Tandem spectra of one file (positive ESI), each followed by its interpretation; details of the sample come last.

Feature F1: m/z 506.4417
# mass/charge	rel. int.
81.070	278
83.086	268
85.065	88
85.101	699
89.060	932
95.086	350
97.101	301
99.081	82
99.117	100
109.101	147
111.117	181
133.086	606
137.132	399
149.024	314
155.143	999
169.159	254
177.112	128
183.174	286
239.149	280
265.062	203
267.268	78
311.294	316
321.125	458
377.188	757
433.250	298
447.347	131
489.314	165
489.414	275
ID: [M+NH4]+ of C28H56O6; a weak lead is CCCCCCCCC=CCCCCCCCCOCCOCCOCCOCCOCCO or something close to it. RT = 360 s.
Fragment ions: 81.070: C6H9+; 83.086: C6H11+; 85.065: C5H9O+; 85.101: C6H13+; 95.086: C7H11+; 97.101: C7H13+; 99.081: C6H11O+; 99.117: C7H15+; 109.101: C8H13+; 111.117: C8H15+; 137.132: C10H17+; 155.143: C10H19O+; 169.159: C11H21O+; 183.174: C12H23O+; 239.149: C10H23O6+; 267.268: C18H35O+; 489.414: C28H57O6+ (loss of NH3)
Candidates for C28H56O6 [M+NH4]+, with the chance of each: CCCCCCCCC=CCCCCCCCCOCCOCCOCCOCCOCCO: 56%; not listed: 44%

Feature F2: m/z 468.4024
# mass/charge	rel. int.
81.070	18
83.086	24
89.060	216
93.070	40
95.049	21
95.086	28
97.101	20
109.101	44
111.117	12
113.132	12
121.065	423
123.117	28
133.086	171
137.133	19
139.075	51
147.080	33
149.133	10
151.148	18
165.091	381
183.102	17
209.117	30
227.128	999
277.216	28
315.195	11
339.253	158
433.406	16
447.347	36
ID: Tentative composition C28H54NO4+. RT = 360 s.
Fragment ions: 93.070: C7H9+; 109.101: C8H13+; 121.065: C8H9O+; 139.075: C8H11O2+; 165.091: C10H13O2+; 227.128: C12H19O4+; 339.253: C20H35O4+

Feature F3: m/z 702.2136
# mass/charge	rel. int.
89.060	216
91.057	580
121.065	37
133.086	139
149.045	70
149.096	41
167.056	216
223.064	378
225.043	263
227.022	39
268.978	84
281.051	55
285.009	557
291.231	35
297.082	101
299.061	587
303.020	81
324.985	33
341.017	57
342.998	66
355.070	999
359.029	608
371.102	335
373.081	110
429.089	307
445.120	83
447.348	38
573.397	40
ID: Reads as siloxane background ion. RT = 365 s

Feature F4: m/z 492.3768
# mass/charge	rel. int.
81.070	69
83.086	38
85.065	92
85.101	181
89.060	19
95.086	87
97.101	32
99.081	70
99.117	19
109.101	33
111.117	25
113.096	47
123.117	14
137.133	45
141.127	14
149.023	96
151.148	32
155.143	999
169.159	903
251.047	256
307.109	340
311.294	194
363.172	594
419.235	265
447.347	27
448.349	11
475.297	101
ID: Small ions: 155.143 C10H19O+, 99.081 C6H11O+, 95.086 C7H11+, 85.101 C6H13+, 85.065 C5H9O+, 81.070 C6H9+. No confident formula. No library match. RT = 356 s

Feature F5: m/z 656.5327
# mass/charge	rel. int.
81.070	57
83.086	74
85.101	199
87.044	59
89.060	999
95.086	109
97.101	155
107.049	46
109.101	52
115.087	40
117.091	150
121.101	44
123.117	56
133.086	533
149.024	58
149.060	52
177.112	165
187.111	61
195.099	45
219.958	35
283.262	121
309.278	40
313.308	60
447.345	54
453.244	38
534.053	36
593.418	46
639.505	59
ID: [M+NH4]+ of C34H70O10; a weak lead is CCCCCCCCCCCCCCCCOCCOCCOCCOCCOCCOCCOCCOCCOCCO or something close to it. Likely class: Organooxygen compounds. RT = 358 s.
Fragment ions: 81.070: C6H9+; 83.086: C6H11+; 85.101: C6H13+; 87.044: C4H7O2+; 95.086: C7H11+; 97.101: C7H13+; 107.049: C7H7O+; 109.101: C8H13+; 117.091: C6H13O2+; 121.101: C9H13+; 123.117: C9H15+; 149.024: C8H5O3+; 149.060: C9H9O2+; 187.111: C13H15O+; 639.505: C34H71O10+ (loss of NH3)
Candidates for C34H70O10 [M+NH4]+, with the chance of each: CCCCCCCCCCCCCCCCOCCOCCOCCOCCOCCOCCOCCOCCOCCO: 63%; not listed: 37%

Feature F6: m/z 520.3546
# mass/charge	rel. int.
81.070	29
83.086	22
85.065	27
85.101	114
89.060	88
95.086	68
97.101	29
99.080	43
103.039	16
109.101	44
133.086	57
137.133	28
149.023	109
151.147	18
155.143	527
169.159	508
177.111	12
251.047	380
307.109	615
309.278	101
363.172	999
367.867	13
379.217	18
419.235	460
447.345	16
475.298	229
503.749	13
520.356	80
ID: [M+NH4]+ of C30H47O4P; best candidate, uncertain: bis(2,4-ditert-butylphenyl) ethyl phosphate, CCOP(=O)(Oc1ccc(C(C)(C)C)cc1C(C)(C)C)Oc1ccc(C(C)(C)C)cc1C(C)(C)C. RT = 356 s.
Fragment ions: 85.101: C6H13+; 95.086: C7H11+; 99.080: C6H11O+; 109.101: C8H13+; 155.143: C10H19O+; 169.159: C11H21O+; 251.047: C12H12O4P+; 307.109: C16H20O4P+; 363.172: C20H28O4P+; 419.235: C24H36O4P+; 475.298: C28H44O4P+ (loss of C2H7N); 520.356: C30H51NO4P+ precursor
Candidates for C30H47O4P [M+NH4]+, with the chance of each: bis(2,4-ditert-butylphenyl) ethyl phosphate, CCOP(=O)(Oc1ccc(C(C)(C)C)cc1C(C)(C)C)Oc1ccc(C(C)(C)C)cc1C(C)(C)C: 67%; not listed: 33%

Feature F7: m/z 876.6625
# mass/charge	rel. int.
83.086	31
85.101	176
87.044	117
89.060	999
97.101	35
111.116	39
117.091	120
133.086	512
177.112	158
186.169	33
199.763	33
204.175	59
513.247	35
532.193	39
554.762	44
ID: [M+NH4]+ of C44H90O15; a weak lead is CCCCCCCCCCCCCCCCOCCOCCOCCOCCOCCOCCOCCOCCOCCOCCOCCOCCOCCOCCO or something close to it. Likely class: Organooxygen compounds. RT = 355 s.
Fragment ions: 85.101: C6H13+; 87.044: C4H7O2+; 89.060: C4H9O2+; 117.091: C6H13O2+; 133.086: C6H13O3+; 177.112: C8H17O4+; 204.175: C14H22N+
Candidates for C44H90O15 [M+NH4]+, with the chance of each: CCCCCCCCCCCCCCCCOCCOCCOCCOCCOCCOCCOCCOCCOCCOCCOCCOCCOCCOCCO: 43%; not listed: 57%

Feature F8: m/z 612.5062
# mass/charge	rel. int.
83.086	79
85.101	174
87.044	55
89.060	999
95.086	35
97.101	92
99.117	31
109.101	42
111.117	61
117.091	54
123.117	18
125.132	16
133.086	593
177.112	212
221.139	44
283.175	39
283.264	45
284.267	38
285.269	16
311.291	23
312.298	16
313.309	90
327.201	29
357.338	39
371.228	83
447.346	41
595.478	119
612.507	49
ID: [M+NH4]+ of C32H66O9; a weak lead is CCCCCCCCCCCCCCCCOCCOCCOCCOCCOCCOCCOCCOCCO or something close to it. Likely class: Organooxygen compounds. RT = 357 s.
Fragment ions: 83.086: C6H11+; 85.101: C6H13+; 87.044: C4H7O2+; 97.101: C7H13+; 109.101: C8H13+; 111.117: C8H15+; 117.091: C6H13O2+; 283.264: C18H35O2+; 313.309: C20H41O2+; 371.228: C16H35O9+; 595.478: C32H67O9+ (loss of NH3); 612.507: C32H70NO9+ precursor
Candidates for C32H66O9 [M+NH4]+, with the chance of each: CCCCCCCCCCCCCCCCOCCOCCOCCOCCOCCOCCOCCOCCO: 54%; not listed: 46%

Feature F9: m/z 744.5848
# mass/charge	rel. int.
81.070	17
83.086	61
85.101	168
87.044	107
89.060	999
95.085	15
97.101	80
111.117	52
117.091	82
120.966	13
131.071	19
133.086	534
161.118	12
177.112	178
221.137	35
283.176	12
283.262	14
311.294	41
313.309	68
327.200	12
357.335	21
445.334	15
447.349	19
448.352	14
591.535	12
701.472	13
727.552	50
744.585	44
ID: [M+NH4]+ of C38H78O12; a weak lead is CCCCCCCCCCCCCCCCOCCOCCOCCOCCOCCOCCOCCOCCOCCOCCOCCO or something close to it. Likely class: Organooxygen compounds. RT = 356 s.
Fragment ions: 83.086: C6H11+; 85.101: C6H13+; 87.044: C4H7O2+; 89.060: C4H9O2+; 97.101: C7H13+; 111.117: C8H15+; 117.091: C6H13O2+; 133.086: C6H13O3+; 177.112: C8H17O4+; 311.294: C20H39O2+; 313.309: C20H41O2+; 744.585: C38H82NO12+ precursor
Candidates for C38H78O12 [M+NH4]+, with the chance of each: CCCCCCCCCCCCCCCCOCCOCCOCCOCCOCCOCCOCCOCCOCCOCCOCCO: 63%; not listed: 37%

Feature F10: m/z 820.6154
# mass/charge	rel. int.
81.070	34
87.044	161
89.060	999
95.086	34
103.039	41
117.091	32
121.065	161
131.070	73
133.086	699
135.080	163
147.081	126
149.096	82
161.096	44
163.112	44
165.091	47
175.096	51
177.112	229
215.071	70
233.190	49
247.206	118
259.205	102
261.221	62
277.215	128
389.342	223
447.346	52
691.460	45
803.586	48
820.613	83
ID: C44H86NO12+; most likely C44H82O12 as [M+NH4]+. No structure assigned. RT = 362 s.
Fragment ions: 87.044: C4H7O2+; 103.039: C4H7O3+; 121.065: C8H9O+; 131.070: C6H11O3+; 135.080: C9H11O+; 147.081: C10H11O+; 149.096: C10H13O+; 161.096: C11H13O+; 163.112: C11H15O+; 165.091: C10H13O2+; 175.096: C8H15O4+; 215.071: C13H11O3+; 233.190: C16H25O+; 247.206: C17H27O+; 259.205: C18H27O+; 261.221: C18H29O+; 277.215: C18H29O2+; 389.342: C26H45O2+; 447.346: C28H47O4+; 691.460: C36H67O12+; 803.586: C44H83O12+ (loss of NH3); 820.613: C44H86NO12+ precursor
Candidates for C44H82O12 [M+NH4]+, with the chance of each: CC(C)(C)CC(C)(C)c1ccc(OCCOCCOCCOCCOCCOCCOCCOCCOCCOCCOCCO)c(C(C)(C)CC(C)(C)C)c1 (in silico): 10%; not listed: 90%

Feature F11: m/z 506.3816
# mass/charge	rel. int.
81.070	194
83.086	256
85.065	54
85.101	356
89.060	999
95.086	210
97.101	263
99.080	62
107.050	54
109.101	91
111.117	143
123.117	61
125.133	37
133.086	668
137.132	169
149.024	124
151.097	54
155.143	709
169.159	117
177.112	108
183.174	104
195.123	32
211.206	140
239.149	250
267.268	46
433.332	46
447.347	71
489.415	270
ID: Tentative composition C30H52NO5+. This scan alone may not settle the call. RT = 358 s.
Fragment ions: 81.070: C6H9+; 83.086: C6H11+; 85.065: C5H9O+; 85.101: C6H13+; 95.086: C7H11+; 97.101: C7H13+; 99.080: C6H11O+; 107.050: C7H7O+; 109.101: C8H13+; 111.117: C8H15+; 123.117: C9H15+; 137.132: C10H17+; 149.024: C8H5O3+; 151.097: C6H15O4+; 155.143: C10H19O+; 169.159: C11H21O+; 183.174: C12H23O+; 211.206: C14H27O+; 267.268: C18H35O+; 433.332: C27H45O4+ (loss of C3H7NO); 447.347: C28H47O4+ (loss of C2H5NO)

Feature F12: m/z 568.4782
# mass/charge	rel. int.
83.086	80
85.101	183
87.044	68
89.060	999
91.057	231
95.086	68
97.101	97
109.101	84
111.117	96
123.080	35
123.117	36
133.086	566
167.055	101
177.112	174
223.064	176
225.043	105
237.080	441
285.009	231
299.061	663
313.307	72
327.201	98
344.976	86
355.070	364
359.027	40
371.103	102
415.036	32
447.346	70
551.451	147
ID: Tentative composition C30H66NO8+. RT = 358 s

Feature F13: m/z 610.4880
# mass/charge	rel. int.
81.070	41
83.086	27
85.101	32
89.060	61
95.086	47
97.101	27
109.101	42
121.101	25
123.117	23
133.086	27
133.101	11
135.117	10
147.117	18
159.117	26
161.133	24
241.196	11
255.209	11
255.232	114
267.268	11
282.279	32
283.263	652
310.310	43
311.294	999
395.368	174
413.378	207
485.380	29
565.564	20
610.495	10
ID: [M+NH4]+ of C32H64O9; a weak lead is CCCCCCCCCCCCCCCCCCOCCOCCOCCOCCOCCOCCOCC(=O)O or something close to it. This scan alone may not settle the call. RT = 361 s.
Fragment ions: 81.070: C6H9+; 95.086: C7H11+; 109.101: C8H13+; 255.232: C16H31O2+; 283.263: C18H35O2+; 310.310: C20H40NO+; 311.294: C20H39O2+; 610.495: C32H68NO9+ precursor
Candidates for C32H64O9 [M+NH4]+, with the chance of each: CCCCCCCCCCCCCCCCCCOCCOCCOCCOCCOCCOCCOCC(=O)O: 60%; not listed: 40%

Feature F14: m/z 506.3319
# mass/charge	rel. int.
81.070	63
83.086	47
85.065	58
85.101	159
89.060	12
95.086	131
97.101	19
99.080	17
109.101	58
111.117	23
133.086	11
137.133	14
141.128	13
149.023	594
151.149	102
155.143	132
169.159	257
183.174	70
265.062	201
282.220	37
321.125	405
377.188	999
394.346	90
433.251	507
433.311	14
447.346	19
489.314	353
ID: Small ions: 155.143 C10H19O+, 151.149 C11H19+, 109.101 C8H13+, 95.086 C7H11+, 85.101 C6H13+, 85.065 C5H9O+, 81.070 C6H9+. No confident formula. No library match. RT = 363 s

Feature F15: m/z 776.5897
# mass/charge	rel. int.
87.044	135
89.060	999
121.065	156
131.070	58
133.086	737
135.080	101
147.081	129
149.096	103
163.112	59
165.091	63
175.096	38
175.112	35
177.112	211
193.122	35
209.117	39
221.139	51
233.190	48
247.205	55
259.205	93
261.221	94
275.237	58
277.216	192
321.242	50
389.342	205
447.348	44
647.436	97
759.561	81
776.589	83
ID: C42H82NO11+; most likely C42H78O11 as [M+NH4]+. No structure assigned. RT = 360 s.
Fragment ions: 87.044: C4H7O2+; 121.065: C8H9O+; 131.070: C6H11O3+; 135.080: C9H11O+; 147.081: C10H11O+; 149.096: C10H13O+; 163.112: C11H15O+; 165.091: C10H13O2+; 233.190: C16H25O+; 247.205: C17H27O+; 259.205: C18H27O+; 261.221: C18H29O+; 275.237: C19H31O+; 277.216: C18H29O2+; 321.242: C20H33O3+; 389.342: C26H45O2+; 647.436: C34H63O11+; 759.561: C42H79O11+ (loss of NH3); 776.589: C42H82NO11+ precursor

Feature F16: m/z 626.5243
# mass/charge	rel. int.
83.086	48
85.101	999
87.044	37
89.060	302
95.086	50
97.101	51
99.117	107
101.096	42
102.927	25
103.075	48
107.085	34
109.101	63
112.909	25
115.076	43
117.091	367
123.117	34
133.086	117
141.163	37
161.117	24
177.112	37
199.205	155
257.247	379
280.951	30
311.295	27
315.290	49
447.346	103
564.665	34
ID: Tentative composition C33H72NO9+. RT = 358 s.
Fragment ions: 83.086: C6H11+; 85.101: C6H13+; 95.086: C7H11+; 97.101: C7H13+; 99.117: C7H15+; 101.096: C6H13O+; 103.075: C5H11O2+; 109.101: C8H13+; 115.076: C6H11O2+; 117.091: C6H13O2+; 199.205: C13H27O+; 257.247: C16H33O2+; 315.290: C19H39O3+
Candidates for C33H68O9 [M+NH4]+, with the chance of each: CCCCCCCCCCOCC(C)OCC(C)OCC(C)OCC(C)OCC(C)OCC(C)OCCOCCOC (in silico): 8%; CCCCCCCCCCOCC(C)OCC(C)OCC(C)OCC(C)OCC(C)OCC(C)OCC(C)OCCO (in silico): 4%; not listed: 88%

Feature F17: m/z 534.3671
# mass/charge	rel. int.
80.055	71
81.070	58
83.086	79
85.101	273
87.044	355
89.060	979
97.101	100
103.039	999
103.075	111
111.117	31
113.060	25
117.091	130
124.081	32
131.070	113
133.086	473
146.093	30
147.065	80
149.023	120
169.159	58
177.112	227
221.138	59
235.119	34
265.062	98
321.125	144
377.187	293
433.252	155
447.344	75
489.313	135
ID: Small ions: 117.091 C6H13O2+, 103.039 C4H7O3+, 97.101 C7H13+, 89.060 C4H9O2+, 87.044 C4H7O2+, 85.101 C6H13+, 83.086 C6H11+, 81.070 C6H9+. No confident formula. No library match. RT = 364 s

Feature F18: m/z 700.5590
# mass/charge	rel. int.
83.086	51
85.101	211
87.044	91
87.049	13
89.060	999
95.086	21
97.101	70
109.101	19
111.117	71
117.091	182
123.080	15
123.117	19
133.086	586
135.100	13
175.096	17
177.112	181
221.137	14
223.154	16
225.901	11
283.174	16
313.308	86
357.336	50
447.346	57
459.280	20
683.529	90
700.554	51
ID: [M+NH4]+ of C36H74O11; a weak lead is CCCCCCCCCCCCCCCCOCCOCCOCCOCCOCCOCCOCCOCCOCCOCCO or something close to it. Likely class: Organooxygen compounds. RT = 357 s.
Fragment ions: 83.086: C6H11+; 85.101: C6H13+; 87.044: C4H7O2+; 89.060: C4H9O2+; 97.101: C7H13+; 111.117: C8H15+; 117.091: C6H13O2+; 133.086: C6H13O3+; 177.112: C8H17O4+; 357.336: C22H45O3+; 683.529: C36H75O11+ (loss of NH3); 700.554: C36H78NO11+ precursor
Candidates for C36H74O11 [M+NH4]+, with the chance of each: CCCCCCCCCCCCCCCCOCCOCCOCCOCCOCCOCCOCCOCCOCCOCCO: 50%; not listed: 50%

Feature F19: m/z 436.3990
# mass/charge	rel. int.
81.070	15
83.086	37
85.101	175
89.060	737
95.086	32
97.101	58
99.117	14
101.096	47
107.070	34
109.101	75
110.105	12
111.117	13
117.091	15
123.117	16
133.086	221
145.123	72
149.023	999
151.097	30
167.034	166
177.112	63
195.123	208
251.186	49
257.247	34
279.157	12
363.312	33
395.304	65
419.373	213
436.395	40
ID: C24H54NO5+; most likely C24H50O5 as [M+NH4]+. No structure assigned. Likely class: Organooxygen compounds. RT = 359 s.
Fragment ions: 85.101: C6H13+; 97.101: C7H13+; 101.096: C6H13O+; 109.101: C8H13+; 145.123: C8H17O2+; 195.123: C8H19O5+; 251.186: C12H27O5+; 419.373: C24H51O5+ (loss of NH3); 436.395: C24H54NO5+ precursor
Candidates for C24H50O5 [M+NH4]+, with the chance of each: 2-[2-[2-(2-hexadecoxyethoxy)ethoxy]ethoxy]ethanol, CCCCCCCCCCCCCCCCOCCOCCOCCOCCO: 45%; not listed: 55%

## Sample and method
Species: Amycolatopsis
Instrument: Q-Exactive
Study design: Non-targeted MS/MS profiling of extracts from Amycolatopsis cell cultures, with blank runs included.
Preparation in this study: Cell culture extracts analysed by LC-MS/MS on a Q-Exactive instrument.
Material: cell culture extract
Method: Q-Exactive LC-MS/MS
Study: Amycolatopsis Extracts
MassIVE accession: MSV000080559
